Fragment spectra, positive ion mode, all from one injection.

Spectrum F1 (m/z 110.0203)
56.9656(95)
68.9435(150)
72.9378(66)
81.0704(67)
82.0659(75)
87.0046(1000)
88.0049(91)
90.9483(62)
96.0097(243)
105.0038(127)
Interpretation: Reads as magnesium adduct ion (MgC2H4N3O+). This scan alone may not settle the call. tR 71 s.

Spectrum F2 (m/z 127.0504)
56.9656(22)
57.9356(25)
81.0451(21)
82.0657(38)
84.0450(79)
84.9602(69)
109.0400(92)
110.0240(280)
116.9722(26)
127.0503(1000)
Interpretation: Likely Thymine, Cc1cnc(O)nc1O (C5H6N2O2, [M+H]+). Likely class: Diazines. tR 29 s.
Fragment ions: 81.0451 C4H5N2+ (loss of CH2O2); 84.0450 C4H6NO+ (loss of HNCO); 109.0400 C5H5N2O+ (loss of H2O); 110.0240 C5H4NO2+ (loss of NH3); 127.0503 C5H7N2O2+ (precursor)
Structure candidates for C5H6N2O2 [M+H]+, most likely first: Thymine, Cc1cnc(O)nc1O: 0.81; 5-methyl-1,2-dihydropyridazine-3,4-dione, Cc1c[nH][nH]c(=O)c1=O: 0.03; something else: 0.16

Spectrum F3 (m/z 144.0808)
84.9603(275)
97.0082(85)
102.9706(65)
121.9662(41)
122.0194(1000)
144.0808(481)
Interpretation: Ion formula probably C10H10N+. Possibly formed in the source. Much of the strong signal is not assigned to this ion. tR 49 s.

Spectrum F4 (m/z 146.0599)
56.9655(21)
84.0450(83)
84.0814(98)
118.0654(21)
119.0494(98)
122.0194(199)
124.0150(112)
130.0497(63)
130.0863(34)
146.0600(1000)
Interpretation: Composition C9H8NO+; not identified further. This scan alone may not settle the call. tR 31 s.

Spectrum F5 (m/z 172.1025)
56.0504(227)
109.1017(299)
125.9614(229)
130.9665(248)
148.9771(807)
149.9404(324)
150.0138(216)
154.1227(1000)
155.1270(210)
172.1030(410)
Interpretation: By mass alone: 109.1017 C8H13+. No confident formula. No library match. tR 97 s.

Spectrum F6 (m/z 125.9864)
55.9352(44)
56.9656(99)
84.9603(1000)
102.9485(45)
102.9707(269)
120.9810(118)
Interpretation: Likely inorganic or metal-containing ion. tR 34 s.

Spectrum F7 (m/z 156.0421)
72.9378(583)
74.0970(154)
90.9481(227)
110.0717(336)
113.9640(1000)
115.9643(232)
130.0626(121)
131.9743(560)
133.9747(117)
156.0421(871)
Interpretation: No confident formula. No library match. tR 38 s.

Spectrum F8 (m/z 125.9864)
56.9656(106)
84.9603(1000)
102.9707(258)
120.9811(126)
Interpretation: Reads as calcium adduct ion (CaC3H4NO2+). tR 95 s.

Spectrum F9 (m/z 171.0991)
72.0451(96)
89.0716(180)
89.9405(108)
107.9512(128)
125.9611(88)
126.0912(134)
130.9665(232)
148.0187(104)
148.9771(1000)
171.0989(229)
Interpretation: By mass alone: 126.0912 C7H12NO+. No confident formula. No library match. tR 83 s.

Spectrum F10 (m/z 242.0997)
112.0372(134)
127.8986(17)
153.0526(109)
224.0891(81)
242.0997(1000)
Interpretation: Likely pantothenic acid, CC(C)(CO)C(O)C(=O)NCCC(=O)O (C9H17NO5, [M+Na]+). tR 33 s.
Fragment ions: 112.0372 C3H7NNaO2+; 153.0526 C6H10NaO3+ (loss of C3H7NO2); 224.0891 C9H15NNaO4+ (loss of H2O); 242.0997 C9H17NNaO5+ (precursor)
Structure candidates for C9H17NO5 [M+Na]+, most likely first: pantothenic acid, CC(C)(CO)C(O)C(=O)NCCC(=O)O: 0.85; something else: 0.15

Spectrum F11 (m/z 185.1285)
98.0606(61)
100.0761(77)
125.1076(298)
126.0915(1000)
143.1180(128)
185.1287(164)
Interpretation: Likely formula C9H16N2O2 ([M+H]+, ion C9H17N2O2+). tR 38 s.
Fragment ions: 98.0606 C5H8NO+ (loss of C4H9NO); 100.0761 C5H10NO+ (loss of C4H7NO); 125.1076 C7H13N2+ (loss of C2H4O2); 126.0915 C7H12NO+ (loss of C2H5NO); 143.1180 C7H15N2O+ (loss of C2H2O); 185.1287 C9H17N2O2+ (precursor)
Structure candidates for C9H16N2O2 [M+H]+, most likely first: N-[3-(2-oxopyrrolidin-1-yl)propyl]acetamide, CC(=O)NCCCN1CCCC1=O: 0.44; something else: 0.56

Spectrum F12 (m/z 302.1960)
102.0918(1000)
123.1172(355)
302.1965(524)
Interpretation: Likely formula C15H27NO5 ([M+H]+, ion C15H28NO5+). tR 38 s.
Fragment ions: 102.0918 C5H12NO+; 123.1172 C9H15+; 302.1965 C15H28NO5+ (precursor)
Structure candidates for C15H27NO5 [M+H]+, most likely first: CC1(C)CC(OC(=O)CCC(=O)O)CC(C)(C)N1CCO: 0.12; CCON1C(C)(C)CC(OC(=O)CCC(=O)O)CC1(C)C: 0.04; CC(CC=O)CN(C(=O)OC(C)(C)C)C(=O)OC(C)(C)C: 0.04; something else: 0.80

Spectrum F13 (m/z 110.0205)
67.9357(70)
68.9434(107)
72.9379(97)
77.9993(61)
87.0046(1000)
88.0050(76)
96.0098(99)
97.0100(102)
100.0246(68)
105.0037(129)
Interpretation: Reads as magnesium adduct ion (MgC2H4N3O+). This scan alone may not settle the call. tR 101 s.

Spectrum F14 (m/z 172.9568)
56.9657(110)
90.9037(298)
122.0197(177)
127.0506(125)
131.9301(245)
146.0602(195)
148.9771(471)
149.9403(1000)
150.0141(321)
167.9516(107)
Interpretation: Likely inorganic or metal-containing ion. tR 35 s.

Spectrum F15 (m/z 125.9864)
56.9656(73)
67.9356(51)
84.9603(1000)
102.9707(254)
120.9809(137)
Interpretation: Reads as calcium adduct ion (CaC3H4NO2+). tR 65 s.

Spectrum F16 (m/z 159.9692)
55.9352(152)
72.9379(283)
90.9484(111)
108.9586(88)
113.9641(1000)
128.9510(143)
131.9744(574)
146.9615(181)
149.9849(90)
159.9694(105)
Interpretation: Likely inorganic or metal-containing ion. tR 97 s.

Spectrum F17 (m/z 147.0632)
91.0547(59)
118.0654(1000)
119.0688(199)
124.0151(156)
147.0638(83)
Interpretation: No confident formula. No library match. tR 57 s.

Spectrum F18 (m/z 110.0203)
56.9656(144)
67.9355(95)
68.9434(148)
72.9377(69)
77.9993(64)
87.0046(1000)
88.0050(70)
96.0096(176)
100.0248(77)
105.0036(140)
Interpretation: Reads as magnesium adduct ion (MgC2H4N3O+). This scan alone may not settle the call. tR 40 s.

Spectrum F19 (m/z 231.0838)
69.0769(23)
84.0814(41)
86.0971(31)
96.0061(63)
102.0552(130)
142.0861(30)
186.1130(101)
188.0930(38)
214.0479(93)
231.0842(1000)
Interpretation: By mass alone: 102.0552 C4H8NO2+. No confident formula. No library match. tR 32 s.

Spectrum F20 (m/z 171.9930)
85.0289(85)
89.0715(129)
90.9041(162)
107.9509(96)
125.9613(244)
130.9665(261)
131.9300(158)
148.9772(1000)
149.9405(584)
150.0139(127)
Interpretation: Likely inorganic or metal-containing ion. tR 39 s.

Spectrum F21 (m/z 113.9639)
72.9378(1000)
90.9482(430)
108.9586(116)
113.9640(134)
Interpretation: Reads as iron adduct ion (FeC2H4NO+). tR 55 s.

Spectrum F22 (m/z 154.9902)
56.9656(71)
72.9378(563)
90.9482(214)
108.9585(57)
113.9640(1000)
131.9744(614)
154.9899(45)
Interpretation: Likely inorganic or metal-containing ion. tR 41 s.

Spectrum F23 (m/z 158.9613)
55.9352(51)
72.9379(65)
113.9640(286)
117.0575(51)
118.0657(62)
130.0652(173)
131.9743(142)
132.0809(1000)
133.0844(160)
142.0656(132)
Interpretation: Reads as iron adduct ion (FeC3H5NO3+). This scan alone may not settle the call. tR 56 s.

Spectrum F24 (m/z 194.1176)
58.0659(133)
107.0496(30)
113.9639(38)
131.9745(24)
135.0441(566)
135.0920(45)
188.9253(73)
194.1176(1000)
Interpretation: [M]+ of C11H16NO2; best candidate, uncertain: (4-carboxyphenyl)methyl-trimethylazanium, C[N+](C)(C)Cc1ccc(C(=O)O)cc1. tR 37 s.
Fragment ions: 58.0659 C3H8N+; 107.0496 C7H7O+ (loss of C4H9NO); 135.0441 C8H7O2+ (loss of C3H9N); 194.1176 C11H16NO2+ (precursor)
Structure candidates for C11H16NO2 [M]+, most likely first: (4-carboxyphenyl)methyl-trimethylazanium, C[N+](C)(C)Cc1ccc(C(=O)O)cc1: 0.56; (3-carboxyphenyl)methyl-trimethylazanium, C[N+](C)(C)Cc1cccc(C(=O)O)c1: 0.06; something else: 0.38

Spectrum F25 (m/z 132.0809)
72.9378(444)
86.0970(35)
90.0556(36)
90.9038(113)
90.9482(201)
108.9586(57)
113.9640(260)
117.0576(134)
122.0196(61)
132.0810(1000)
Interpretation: Ion formula probably C9H10N+. tR 54 s.

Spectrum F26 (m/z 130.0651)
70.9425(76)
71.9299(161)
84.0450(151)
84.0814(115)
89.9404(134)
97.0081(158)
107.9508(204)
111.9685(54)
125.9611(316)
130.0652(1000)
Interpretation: Ion formula probably C9H8N+. Much of the strong signal is not assigned to this ion. tR 59 s.

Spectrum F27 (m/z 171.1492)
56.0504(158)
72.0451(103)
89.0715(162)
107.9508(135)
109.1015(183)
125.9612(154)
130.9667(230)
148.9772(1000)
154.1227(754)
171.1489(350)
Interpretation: Likely formula C9H18N2O ([M+H]+, ion C9H19N2O+). tR 89 s.

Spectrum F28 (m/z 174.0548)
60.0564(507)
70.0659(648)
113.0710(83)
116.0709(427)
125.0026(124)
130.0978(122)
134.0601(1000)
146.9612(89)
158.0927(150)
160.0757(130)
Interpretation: Ion formula probably C10H8NO2+. This scan alone may not settle the call. tR 34 s.

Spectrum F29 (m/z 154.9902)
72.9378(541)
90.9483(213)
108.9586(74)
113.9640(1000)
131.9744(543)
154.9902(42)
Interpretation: Likely inorganic or metal-containing ion. tR 86 s.

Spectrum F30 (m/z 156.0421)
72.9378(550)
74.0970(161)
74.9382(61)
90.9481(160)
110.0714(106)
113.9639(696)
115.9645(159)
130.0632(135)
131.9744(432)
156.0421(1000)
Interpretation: No confident formula. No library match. tR 68 s.

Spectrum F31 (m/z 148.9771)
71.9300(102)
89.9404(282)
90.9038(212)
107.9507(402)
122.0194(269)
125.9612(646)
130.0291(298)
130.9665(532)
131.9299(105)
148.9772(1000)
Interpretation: Likely inorganic or metal-containing ion. tR 81 s.

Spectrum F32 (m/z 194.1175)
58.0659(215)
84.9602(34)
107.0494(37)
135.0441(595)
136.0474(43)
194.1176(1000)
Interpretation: [M]+ of C11H16NO2; best candidate, uncertain: (4-carboxyphenyl)methyl-trimethylazanium, C[N+](C)(C)Cc1ccc(C(=O)O)cc1. tR 67 s.
Fragment ions: 58.0659 C3H8N+; 107.0494 C7H7O+ (loss of C4H9NO); 135.0441 C8H7O2+ (loss of C3H9N); 194.1176 C11H16NO2+ (precursor)
Structure candidates for C11H16NO2 [M]+, most likely first: (4-carboxyphenyl)methyl-trimethylazanium, C[N+](C)(C)Cc1ccc(C(=O)O)cc1: 0.57; (3-carboxyphenyl)methyl-trimethylazanium, C[N+](C)(C)Cc1cccc(C(=O)O)c1: 0.06; something else: 0.37

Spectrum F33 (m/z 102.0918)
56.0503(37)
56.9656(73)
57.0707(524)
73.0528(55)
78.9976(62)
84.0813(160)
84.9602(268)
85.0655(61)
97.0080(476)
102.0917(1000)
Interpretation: Composition C5H12NO+; not identified further. tR 43 s.

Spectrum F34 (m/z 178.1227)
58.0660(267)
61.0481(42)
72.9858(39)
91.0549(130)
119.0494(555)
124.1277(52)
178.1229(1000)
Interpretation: Likely formula C11H15NO ([M+H]+, ion C11H16NO+). This scan alone may not settle the call. tR 99 s.
Fragment ions: 58.0660 C3H8N+; 91.0549 C7H7+ (loss of C4H9NO); 119.0494 C8H7O+ (loss of C3H9N); 178.1229 C11H16NO+ (precursor)

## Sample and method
Organism: Rattus norvegicus
Mass spectrometer: Q Exactive
Study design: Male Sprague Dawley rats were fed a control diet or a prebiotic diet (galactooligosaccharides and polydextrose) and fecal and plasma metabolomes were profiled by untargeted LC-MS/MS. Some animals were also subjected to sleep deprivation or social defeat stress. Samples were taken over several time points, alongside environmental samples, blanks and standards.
Latitude and longitude as deposited: 42.06 N, 87.67 W
Sleep: sleep deprivation
Method: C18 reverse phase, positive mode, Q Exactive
Strain: Sprague Dawley
Treatment: control diet
Material: blood plasma
Time: time point 4
Extract: methanol-water methanol-water (4:1)
Title: ONR Primary - Stool and Plasma
